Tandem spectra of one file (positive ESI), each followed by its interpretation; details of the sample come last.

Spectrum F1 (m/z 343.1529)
major, > 40 %: 163.074 [C10H11O2+ (C10H12O3 lost)]
moderate, 10–40 %: 105.036	164.077
minor, ≤ 10 %: 106.036	323.306
Interpretation: Tentatively Di(propylene glycol) dibenzoate, CC(COCC(C)OC(=O)c1ccccc1)OC(=O)c1ccccc1 or a related isomer (C20H22O5, [M+H]+). This scan alone may not settle the call. Elutes at 3.2 min.
Chance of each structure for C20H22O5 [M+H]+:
  Di(propylene glycol) dibenzoate, CC(COCC(C)OC(=O)c1ccccc1)OC(=O)c1ccccc1 (0.42)
  2-(2-benzoyloxypropoxy)propyl benzoate, CC(COC(=O)c1ccccc1)OCC(C)OC(=O)c1ccccc1 (0.04)
  none of these (0.54)

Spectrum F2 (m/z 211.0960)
major, > 40 %: 149.060 [C9H9O2+ from *CCOC(=O)c1ccccc1]
moderate, 10–40 %: 105.036	150.062
minor, ≤ 10 %: 149.030	211.093
Interpretation: [M+H]+ of C11H14O4, probably 2-(2-Hydroxyethoxy)ethyl benzoate, O=C(OCCOCCO)c1ccccc1. Likely class: Benzene and substituted derivatives. This scan alone may not settle the call. Elutes at 3.2 min.
Chance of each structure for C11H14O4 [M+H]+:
  2-(2-Hydroxyethoxy)ethyl benzoate, O=C(OCCOCCO)c1ccccc1 (0.74)
  none of these (0.26)

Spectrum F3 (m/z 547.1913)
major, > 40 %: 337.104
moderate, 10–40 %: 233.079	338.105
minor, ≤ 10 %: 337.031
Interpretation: Formula candidates: C26H31N2O11+, score 0.11. Elutes at 2.7 min.

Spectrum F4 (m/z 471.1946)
major, > 40 %: 261.112
moderate, 10–40 %: 233.077 [C11H14NaO4+]	234.092	261.060	262.119
minor, ≤ 10 %: 190.011	255.092	259.086	261.153	303.136
Interpretation: Ion C24H32NaO8+, likely [M+Na]+ of C24H32O8; structure open. This scan alone may not settle the call. Elutes at 2.2 min.

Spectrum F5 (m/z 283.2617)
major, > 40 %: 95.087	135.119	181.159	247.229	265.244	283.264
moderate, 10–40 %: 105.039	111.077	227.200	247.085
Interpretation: Best ion formula, uncertain: C18H35O2+. Much of the strong signal is not assigned to this ion. Elutes at 3.4 min.

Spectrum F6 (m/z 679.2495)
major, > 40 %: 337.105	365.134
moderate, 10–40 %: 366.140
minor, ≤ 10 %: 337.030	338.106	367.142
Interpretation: Best ion formula, uncertain: C38H40NaO10+. Another ion of the same compound would help confirm this. Elutes at 3.3 min.

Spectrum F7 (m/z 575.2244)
major, > 40 %: 261.107 [C13H18NaO4+]	337.102 [C18H18NaO5+]	365.135
moderate, 10–40 %: 233.072	262.117	338.111	366.140
minor, ≤ 10 %: 243.106 [C8H19O8+]	338.075	339.103 [C14H20NaO8+]
Interpretation: Ion C31H36NaO9+, likely [M+Na]+ of C31H36O9; structure open. Elutes at 2.7 min.

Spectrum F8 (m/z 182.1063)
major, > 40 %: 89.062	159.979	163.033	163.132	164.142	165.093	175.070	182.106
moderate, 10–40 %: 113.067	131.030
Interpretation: Not annotated. Elutes at 2.9 min.

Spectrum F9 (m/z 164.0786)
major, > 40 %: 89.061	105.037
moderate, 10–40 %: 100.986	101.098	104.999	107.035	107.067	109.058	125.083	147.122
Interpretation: Best ion formula, uncertain: C10H11O2+. What was isolated is the M+1 isotope of that ion. Elutes at 3.2 min.

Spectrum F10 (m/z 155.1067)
major, > 40 %: 109.102 [C8H13+ (CH2O2 lost)]
moderate, 10–40 %: 95.087 [C7H11+ (C2H4O2 lost)]	113.957	119.088	131.977	135.120	138.076	155.109
minor, ≤ 10 %: 91.056 [C7H7+ (C2H8O2 lost)]	109.074
Interpretation: Ion C9H15O2+, likely [M+H]+ of C9H14O2; structure open. Elutes at 2.8 min.
Chance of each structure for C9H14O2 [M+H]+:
  5-methyl-2-oxabicyclo[4.2.1]nonan-3-one, CC1CC(=O)OC2CCC1C2 (0.08)
  (2-Hydroxymethyl-cyclohexyl)-acetic acid lactone, O=C1CC2CCCCC2CO1 (0.05)
  5-methyl-3a,4,5,6,7,7a-hexahydro-3H-1-benzofuran-2-one, CC1CCC2OC(=O)CC2C1 (0.04)
  none of these (0.83)

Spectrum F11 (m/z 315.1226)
major, > 40 %: 149.060 [C9H9O2+ from *CCOC(=O)c1ccccc1]
moderate, 10–40 %: 105.031	150.061
minor, ≤ 10 %: 149.017
Interpretation: [M+H]+ of C18H18O5, probably Diethylene glycol dibenzoate, O=C(OCCOCCOC(=O)c1ccccc1)c1ccccc1. This scan alone may not settle the call. Elutes at 3.1 min.
Chance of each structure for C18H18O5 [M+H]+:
  Diethylene glycol dibenzoate, O=C(OCCOCCOC(=O)c1ccccc1)c1ccccc1 (0.87)
  none of these (0.13)

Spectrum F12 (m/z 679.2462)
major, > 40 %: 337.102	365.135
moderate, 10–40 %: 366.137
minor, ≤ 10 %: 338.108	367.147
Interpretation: Best ion formula, uncertain: C35H35N8O5S+. This scan alone may not settle the call. Elutes at 2.1 min.
Chance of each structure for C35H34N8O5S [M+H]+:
  [C-]#[N+]C(=Cc1cc2c(s1)-c1ccc(N(C)CCOC(=O)NCc3ccc(COc4nc(N)nc5nc[nH]c45)cc3)cc1C2(C)C)C(=O)OC (0.21)
  COC(=O)C(C#N)=Cc1cc2c(s1)-c1ccc(N(C)CCOC(=O)NCc3ccc(COc4nc(N)nc5nc[nH]c45)cc3)cc1C2(C)C (0.06)
  none of these (0.73)

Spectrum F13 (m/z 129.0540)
major, > 40 %: 101.059 [C5H9O2+ (CO lost)]
moderate, 10–40 %: 129.054 [precursor]
minor, ≤ 10 %: 103.107
Interpretation: Ion C6H9O3+, likely [M+H]+ of C6H8O3; structure open. This scan alone may not settle the call. Elutes at 2.8 min.
Chance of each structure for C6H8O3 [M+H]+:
  Furaneol, CC1=C(O)C(=O)C(C)O1 (0.12)
  5-hydroxy-3,4-dimethyl-3H-furan-2-one, CC1=C(O)OC(=O)C1C (0.05)
  3-ethenyl-1,4-dioxan-2-one, C=CC1OCCOC1=O (0.04)
  3-oxopent-1-enyl formate, CCC(=O)C=COC=O (0.03)
  none of these (0.76)

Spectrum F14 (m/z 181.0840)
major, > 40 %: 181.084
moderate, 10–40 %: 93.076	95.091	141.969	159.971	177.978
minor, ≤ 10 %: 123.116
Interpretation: Best ion formula, uncertain: C10H13O3+. This scan alone may not settle the call. Elutes at 2.2 min.

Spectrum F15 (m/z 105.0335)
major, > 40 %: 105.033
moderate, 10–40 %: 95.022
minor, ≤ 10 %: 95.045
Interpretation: Composition C7H5O+; not identified further. May be an in-source fragment. Elutes at 2.7 min.

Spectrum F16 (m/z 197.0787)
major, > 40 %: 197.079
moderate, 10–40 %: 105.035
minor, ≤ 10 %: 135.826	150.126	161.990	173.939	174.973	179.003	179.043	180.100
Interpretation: Best ion formula, uncertain: C8H14NaO4+. Another ion of the same compound would help confirm this. Elutes at 3.3 min.

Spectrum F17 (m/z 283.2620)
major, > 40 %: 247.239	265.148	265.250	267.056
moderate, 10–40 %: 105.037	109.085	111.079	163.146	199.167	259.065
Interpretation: Best ion formula, uncertain: C18H35O2+. Much of the strong signal is not assigned to this ion. Elutes at 2.8 min.

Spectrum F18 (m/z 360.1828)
major, > 40 %: 163.075 [C10H11O2+ (C10H15NO3 lost)]
moderate, 10–40 %: 105.030	163.049	164.079
minor, ≤ 10 %: 165.076 [C6H13O5+ (C14H13N lost)]	206.119 [C12H16NO2+ (C8H10O3 lost)]	247.095 [C14H15O4+ (C6H11NO lost)]	285.055	285.114 [C17H17O4+ (C3H9NO lost)]	343.132
Interpretation: Tentatively Di(propylene glycol) dibenzoate, CC(COCC(C)OC(=O)c1ccccc1)OC(=O)c1ccccc1 (C20H22O5, [M+NH4]+). This scan alone may not settle the call. Elutes at 2.2 min.
Chance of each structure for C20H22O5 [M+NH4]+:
  Di(propylene glycol) dibenzoate, CC(COCC(C)OC(=O)c1ccccc1)OC(=O)c1ccccc1 (0.56)
  3-(3-benzoyloxypropoxy)propyl benzoate, O=C(OCCCOCCCOC(=O)c1ccccc1)c1ccccc1 (0.09)
  2-(2-benzoyloxypropoxy)propyl benzoate, CC(COC(=O)c1ccccc1)OCC(C)OC(=O)c1ccccc1 (0.09)
  none of these (0.26)

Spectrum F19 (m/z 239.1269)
major, > 40 %: 163.075 [C10H11O2+ (C3H8O2 lost)]
moderate, 10–40 %: 105.021	105.033 [C7H5O+ (C6H14O3 lost)]	164.083
minor, ≤ 10 %: 83.027	149.062	162.978	163.029	221.115	223.167
Interpretation: Ion C13H19O4+, likely [M+H]+ of C13H18O4; structure open. Likely class: Benzene and substituted derivatives. This scan alone may not settle the call. Elutes at 2.1 min.
Chance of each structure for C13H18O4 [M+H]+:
  1-(2-hydroxypropoxy)propan-2-yl benzoate, CC(O)COCC(C)OC(=O)c1ccccc1 (0.17)
  1-(1-hydroxypropan-2-yloxy)propan-2-yl benzoate, CC(CO)OCC(C)OC(=O)c1ccccc1 (0.08)
  2-(2-hydroxypropoxy)propyl benzoate, CC(O)COC(C)COC(=O)c1ccccc1 (0.08)
  3-(3-hydroxypropoxy)propyl benzoate, O=C(OCCCOCCCO)c1ccccc1 (0.05)
  2-(1-hydroxypropan-2-yloxy)propyl benzoate, CC(CO)OC(C)COC(=O)c1ccccc1 (0.04)
  none of these (0.58)

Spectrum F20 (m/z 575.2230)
major, > 40 %: 337.104	365.133 [C20H22NaO5+]
moderate, 10–40 %: 261.109 [C13H18NaO4+]	338.113	366.137
minor, ≤ 10 %: 185.108	233.075	262.120	338.078	367.144
Interpretation: Ion C31H36NaO9+, likely [M+Na]+ of C31H36O9; structure open. Elutes at 3.2 min.

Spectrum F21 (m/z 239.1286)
major, > 40 %: 163.077 [C10H11O2+ (C3H8O2 lost)]
moderate, 10–40 %: 105.029	117.090 [C6H13O2+ (C7H6O2 lost)]	123.116 [C9H15+ (C4H4O4 lost)]	163.041
minor, ≤ 10 %: 95.078	181.076	183.083	217.027	239.130 [precursor]
Interpretation: Ion C13H19O4+, likely [M+H]+ of C13H18O4; structure open. Likely class: Benzene and substituted derivatives. This scan alone may not settle the call. Elutes at 3.3 min.

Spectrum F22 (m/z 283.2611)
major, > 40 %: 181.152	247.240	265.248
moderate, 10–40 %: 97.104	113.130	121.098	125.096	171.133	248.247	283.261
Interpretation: Best ion formula, uncertain: C18H35O2+. Much of the strong signal is not assigned to this ion. Elutes at 2.2 min.

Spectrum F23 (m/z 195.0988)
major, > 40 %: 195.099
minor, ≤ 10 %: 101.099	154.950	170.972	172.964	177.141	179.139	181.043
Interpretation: Best ion formula, uncertain: C11H15O3+. This scan alone may not settle the call. Elutes at 3.3 min.

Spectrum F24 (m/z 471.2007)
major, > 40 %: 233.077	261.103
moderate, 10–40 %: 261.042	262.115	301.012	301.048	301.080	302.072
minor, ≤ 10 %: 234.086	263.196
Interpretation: Best ion formula, uncertain: C24H32NaO8+. This scan alone may not settle the call. Much of the strong signal is not assigned to this ion. Elutes at 2.5 min.

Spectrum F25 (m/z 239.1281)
major, > 40 %: 163.075 [C10H11O2+ (C3H8O2 lost)]
moderate, 10–40 %: 105.038	117.091 [C6H13O2+ (C7H6O2 lost)]	164.085
minor, ≤ 10 %: 99.084	133.088 [C6H13O3+ (C7H6O lost)]	135.038	137.083 [C5H13O4+ (C8H6 lost)]	165.096	229.143
Interpretation: Ion C13H19O4+, likely [M+H]+ of C13H18O4; structure open. Likely class: Benzene and substituted derivatives. This scan alone may not settle the call. Elutes at 2.7 min.
Chance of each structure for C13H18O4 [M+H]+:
  1-(2-hydroxypropoxy)propan-2-yl benzoate, CC(O)COCC(C)OC(=O)c1ccccc1 (0.30)
  3-(3-hydroxypropoxy)propyl benzoate, O=C(OCCCOCCCO)c1ccccc1 (0.11)
  2-(2-hydroxypropoxy)propyl benzoate, CC(O)COC(C)COC(=O)c1ccccc1 (0.05)
  1-(1-hydroxypropan-2-yloxy)propan-2-yl benzoate, CC(CO)OCC(C)OC(=O)c1ccccc1 (0.05)
  2-(1-hydroxypropan-2-yloxy)propyl benzoate, CC(CO)OC(C)COC(=O)c1ccccc1 (0.03)
  none of these (0.46)

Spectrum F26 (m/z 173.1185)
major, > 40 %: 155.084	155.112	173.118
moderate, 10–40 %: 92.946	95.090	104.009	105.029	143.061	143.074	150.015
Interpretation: Composition C9H17O3+; not identified further. This scan alone may not settle the call. Much of the strong signal is not assigned to this ion. Elutes at 3.4 min.

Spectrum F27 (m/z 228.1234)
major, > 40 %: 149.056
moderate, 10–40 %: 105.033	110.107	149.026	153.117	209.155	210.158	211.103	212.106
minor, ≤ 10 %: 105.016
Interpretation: Best ion formula, uncertain: C11H18NO4+. This scan alone may not settle the call. Much of the strong signal is not assigned to this ion. Elutes at 2.7 min.

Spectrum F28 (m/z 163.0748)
major, > 40 %: 105.034 [C7H5O+ (C3H6O lost)]	163.074 [precursor]
moderate, 10–40 %: 130.059
minor, ≤ 10 %: 102.064	127.068	131.049 [C9H7O+ (CH4O lost)]	159.926
Interpretation: Ion C10H11O2+, likely [M+H]+ of C10H10O2; structure open. Elutes at 2.8 min.
Chance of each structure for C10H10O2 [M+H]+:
  1-(7-methoxycyclohepta-1,3,4,6-tetraen-1-yl)ethanone, COC1=CC=C=CC=C1C(C)=O (0.22)
  Benzoylacetone, CC(=O)CC(=O)c1ccccc1 (0.13)
  Allyl benzoate, C=CCOC(=O)c1ccccc1 (0.11)
  none of these (0.54)

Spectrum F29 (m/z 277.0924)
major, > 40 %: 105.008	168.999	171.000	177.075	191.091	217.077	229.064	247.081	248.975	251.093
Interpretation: Mass differences fit CH2O to 247.081, C3H2O3 to 191.091. Elutes at 2.3 min.

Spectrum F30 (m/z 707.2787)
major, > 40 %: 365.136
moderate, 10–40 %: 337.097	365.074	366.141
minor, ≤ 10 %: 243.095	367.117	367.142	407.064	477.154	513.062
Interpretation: Tentatively Di(propylene glycol) dibenzoate, CC(COCC(C)OC(=O)c1ccccc1)OC(=O)c1ccccc1 or a related isomer (C20H22O5, [2M+Na]+). Another ion of the same compound would help confirm this. Elutes at 2.3 min.

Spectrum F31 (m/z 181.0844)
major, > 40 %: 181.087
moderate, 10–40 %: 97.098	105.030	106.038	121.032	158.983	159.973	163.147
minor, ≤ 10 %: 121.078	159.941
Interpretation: Composition C10H13O3+; not identified further. Another ion of the same compound would help confirm this. Elutes at 2.8 min.

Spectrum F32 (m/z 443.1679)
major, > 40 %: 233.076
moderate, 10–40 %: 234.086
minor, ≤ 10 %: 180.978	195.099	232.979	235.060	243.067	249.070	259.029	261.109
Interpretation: Best ion formula, uncertain: C22H28NaO8+. This scan alone may not settle the call. Much of the strong signal is not assigned to this ion. Elutes at 2.8 min.

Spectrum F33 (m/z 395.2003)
major, > 40 %: 185.116	233.078 [C11H14NaO4+ (C8H18O3 lost)]
moderate, 10–40 %: 234.084
minor, ≤ 10 %: 105.030	186.124	311.180	326.141	337.104
Interpretation: Best ion formula, uncertain: C19H32NaO7+. Another ion of the same compound would help confirm this. Elutes at 3.0 min.

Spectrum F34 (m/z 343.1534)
major, > 40 %: 163.075 [C10H11O2+ (C10H12O3 lost)]
moderate, 10–40 %: 105.034 [C7H5O+]	164.085
Interpretation: Tentatively Di(propylene glycol) dibenzoate, CC(COCC(C)OC(=O)c1ccccc1)OC(=O)c1ccccc1 (C20H22O5, [M+H]+). Likely class: Benzene and substituted derivatives. Elutes at 2.6 min.
Chance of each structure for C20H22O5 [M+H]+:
  Di(propylene glycol) dibenzoate, CC(COCC(C)OC(=O)c1ccccc1)OC(=O)c1ccccc1 (0.59)
  2-(2-benzoyloxypropoxy)propyl benzoate, CC(COC(=O)c1ccccc1)OCC(C)OC(=O)c1ccccc1 (0.11)
  3-(3-benzoyloxypropoxy)propyl benzoate, O=C(OCCCOCCCOC(=O)c1ccccc1)c1ccccc1 (0.10)
  2-(1-benzoyloxypropan-2-yloxy)propyl benzoate, CC(COC(=O)c1ccccc1)OC(C)COC(=O)c1ccccc1 (0.09)
  none of these (0.11)

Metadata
Instrument: maXis
Sample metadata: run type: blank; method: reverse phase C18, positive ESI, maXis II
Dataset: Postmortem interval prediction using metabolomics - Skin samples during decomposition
